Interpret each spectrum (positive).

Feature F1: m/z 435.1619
131.083 2
135.080 2 C9H11O+
142.083 2
149.096 2 C10H13O+
160.993 2
175.109 6
235.130 9
317.134 5
377.156 7
417.262 3
433.231 6
435.162 100 C20H28NaO9+ precursor
Interpretation: Ion formula probably C20H28NaO9+. This scan alone may not settle the call. Confidence 0.73. RT 4.8 min.

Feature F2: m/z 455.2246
125.095 7 C8H13O+
149.097 2
171.101 8 C9H15O3+
211.094 18
212.095 4
245.141 7
267.119 27
268.120 4
276.197 2
453.288 3
455.224 100 C21H36NaO9+ precursor
Interpretation: Ion formula probably C21H36NaO9+. RT 4.8 min.

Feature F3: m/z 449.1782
125.059 4 C7H9O2+
145.102 6
159.114 3
213.164 4 C16H21+
233.076 5
241.143 4 C13H21O4+
245.137 9 C12H21O5+
309.257 17
333.093 32 C15H18NaO7+
334.099 6
337.257 5
355.261 9
369.192 4
430.288 4
447.237 8
449.177 100 C21H30NaO9+ precursor
Interpretation: Ion formula probably C21H30NaO9+. This scan alone may not settle the call. Confidence 0.72. RT 5.1 min.

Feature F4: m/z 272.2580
100.073 15 C5H10NO+
254.247 100 C16H32NO+ loss of H2O
255.250 20
256.253 5
272.258 13 C16H34NO2+ precursor
Interpretation: Likely formula C16H33NO2 ([M+H]+, ion C16H34NO2+). Confidence 0.81. RT 5.4 min.
Candidates for C16H33NO2 [M+H]+, with the chance of each: 0.11 CCCCCCCCCCCCN1CCOC(O)C1 (in silico); 0.89 something else

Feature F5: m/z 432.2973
95.083 4 C7H11+
136.060 70 C5H6N5+
137.045 100 C5H5N4O+
297.239 3
371.217 3
432.296 13 C23H38N5O3+ precursor
Interpretation: Likely formula C23H37N5O3 ([M+H]+, ion C23H38N5O3+). Likely class: Imidazopyrimidines. This scan alone may not settle the call. Confidence 0.89. RT 5.4 min.
Candidates for C23H37N5O3 [M+H]+, with the chance of each: 0.10 O=C(O)CCCCCCCCCCCCCCCCC(=O)Nc1ncnc2nc[nH]c12 (in silico); 0.04 9-(6-aminopurin-9-yl)-8-oxooctadecanoic acid, CCCCCCCCCC(C(=O)CCCCCCC(=O)O)n1cnc2c(N)ncnc21; 0.03 10-(6-aminopurin-9-yl)-8-oxooctadecanoic acid, CCCCCCCCC(CC(=O)CCCCCCC(=O)O)n1cnc2c(N)ncnc21; 0.83 something else

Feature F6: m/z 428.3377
86.096 6 C5H12N+
107.084 4
136.061 30 C4H10NO4+
137.051 6
184.168 6 C11H22NO+
296.254 6 C18H34NO2+
364.321 26 C23H42NO2+ loss of CH2O2 + H2O
365.312 4
382.331 100 C23H44NO3+ loss of CH2O2
383.331 23
410.325 11 C24H44NO4+ loss of H2O
428.332 28 C24H46NO5+ precursor
Interpretation: Composition C24H46NO5+; not identified further. This scan alone may not settle the call. Confidence 0.91. RT 5.5 min.

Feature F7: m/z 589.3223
83.085 13 C6H11+
97.100 22 C7H13+
111.079 14 C7H11O+
125.094 58 C8H13O+
126.100 6
129.094 5
139.073 17 C8H11O2+
140.074 5
143.103 6 C8H15O2+
153.090 14 C9H13O2+
157.085 54 C8H13O3+
158.087 5
171.100 81 C9H15O3+
189.112 22 C9H17O4+
213.111 47 C11H17O4+
214.116 6
227.126 100 C12H19O4+
228.132 13
229.137 5
245.134 21 C12H21O5+
365.193 17 C20H29O6+
379.209 9 C21H31O6+
383.205 69 C20H31O7+
384.213 12
397.220 30 C21H33O7+
398.221 6
401.216 49 C20H33O8+
402.220 16
415.234 20
416.238 9
535.286 15 C29H43O9+ loss of 3 H2O
553.299 17 C29H45O10+ loss of 2 H2O
554.308 5
571.308 25 C29H47O11+ loss of H2O
572.310 9
Interpretation: Ion formula probably C29H49O12+. RT 5.6 min.

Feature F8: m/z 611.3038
97.103 2
171.102 3
197.080 4 C10H13O4+
211.095 7 C11H15O4+
227.126 5 C12H19O4+
357.114 2
423.196 30
424.202 9
437.212 13
609.339 7
611.304 100 C29H48NaO12+ precursor
Interpretation: Likely formula C29H48O12 ([M+Na]+, ion C29H48NaO12+). Confidence 0.80. RT 5.6 min.

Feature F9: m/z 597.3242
125.095 3 C8H13O+
211.091 9 C9H16NaO4+
227.126 3 C12H19O4+
387.238 4 C20H35O7+
409.219 28
410.220 4
437.217 16
438.220 3
595.349 4
597.325 100 C29H50NaO11+ precursor
Interpretation: Ion formula probably C29H50NaO11+. RT 5.7 min.

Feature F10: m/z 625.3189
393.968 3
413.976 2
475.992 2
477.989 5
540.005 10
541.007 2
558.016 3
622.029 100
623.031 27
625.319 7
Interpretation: Composition C30H50NaO12+; not identified further. Another ion of the same compound would help confirm this. Some main peaks are unassigned, so the spectrum may be mixed. RT 5.8 min.

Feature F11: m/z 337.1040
77.037 2 C6H5+ phenyl
95.049 1
105.032 30 C7H5O+ benzoyl
106.036 5
149.058 13
150.061 4
151.063 1
160.989 14
161.992 3
164.982 1
179.000 10
180.004 2
182.992 1
197.011 4
198.015 1
215.022 2
249.042 1
337.103 100 C18H18NaO5+ precursor
Interpretation: Likely Diethylene glycol dibenzoate, O=C(OCCOCCOC(=O)c1ccccc1)c1ccccc1 (C18H18O5, [M+Na]+). Likely class: Benzene and substituted derivatives. Confidence 0.86. RT 6.0 min.
Candidates for C18H18O5 [M+Na]+, with the chance of each: 0.86 Diethylene glycol dibenzoate, O=C(OCCOCCOC(=O)c1ccccc1)c1ccccc1; 0.14 something else

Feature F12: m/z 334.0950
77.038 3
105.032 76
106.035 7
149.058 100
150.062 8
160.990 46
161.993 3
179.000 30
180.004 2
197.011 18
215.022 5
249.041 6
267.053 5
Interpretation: Candidate ion formulas, none certain: C15H17N3O4P+ 0.10. RT 6.0 min.

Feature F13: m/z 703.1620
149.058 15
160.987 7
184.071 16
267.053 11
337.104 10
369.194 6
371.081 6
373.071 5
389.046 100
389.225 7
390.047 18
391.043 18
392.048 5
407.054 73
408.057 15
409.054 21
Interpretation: Candidate ion formulas, none certain: C28H35N2O17S+ 0.08. RT 6.1 min.

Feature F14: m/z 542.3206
124.999 9
133.101 5 C10H13+
146.982 49
161.133 6 C12H17+
184.073 100
337.274 33
338.284 10 C24H36N+
359.256 8
361.235 5
483.245 20 C23H41NaO7P+ loss of C3H9N
542.318 13 C26H50NNaO7P+ precursor
Interpretation: Ion formula probably C26H50NNaO7P+. Likely class: Glycerophospholipids. Confidence 0.87. RT 6.2 min.

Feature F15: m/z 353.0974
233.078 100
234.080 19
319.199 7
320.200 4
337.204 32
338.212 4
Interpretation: Likely formula C18H18O6 ([M+Na]+, ion C18H18NaO6+). Confidence 0.74. RT 6.2 min.
Candidates for C18H18O6 [M+Na]+, with the chance of each: 0.07 4-(2-hydroxybenzoyl)oxybutyl 2-hydroxybenzoate, O=C(OCCCCOC(=O)c1ccccc1O)c1ccccc1O (in silico); 0.05 3-(2-hydroxybenzoyl)oxybutyl 2-hydroxybenzoate, CC(CCOC(=O)c1ccccc1O)OC(=O)c1ccccc1O; 0.88 something else

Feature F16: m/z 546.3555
124.999 7 C2H6O4P+
184.073 100
207.995 33
236.167 4
339.286 16 C21H39O3+
340.297 8
363.290 7
Interpretation: A weak lead: LPC 20:3, C28H52NO7P, [M+H]+. Confidence 0.59. RT 6.4 min.

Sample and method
Organism: Homo sapiens
Mass spectrometer: maXis
Preparation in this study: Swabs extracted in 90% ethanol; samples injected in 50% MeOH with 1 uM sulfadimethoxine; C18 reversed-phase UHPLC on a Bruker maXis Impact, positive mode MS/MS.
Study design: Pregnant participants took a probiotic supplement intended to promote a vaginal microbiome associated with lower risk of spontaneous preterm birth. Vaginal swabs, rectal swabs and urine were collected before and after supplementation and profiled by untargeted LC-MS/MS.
Treatment: after probiotic supplement
Method: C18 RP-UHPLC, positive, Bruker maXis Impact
Clinical group: pregnant
Material: vaginal swab
Dataset: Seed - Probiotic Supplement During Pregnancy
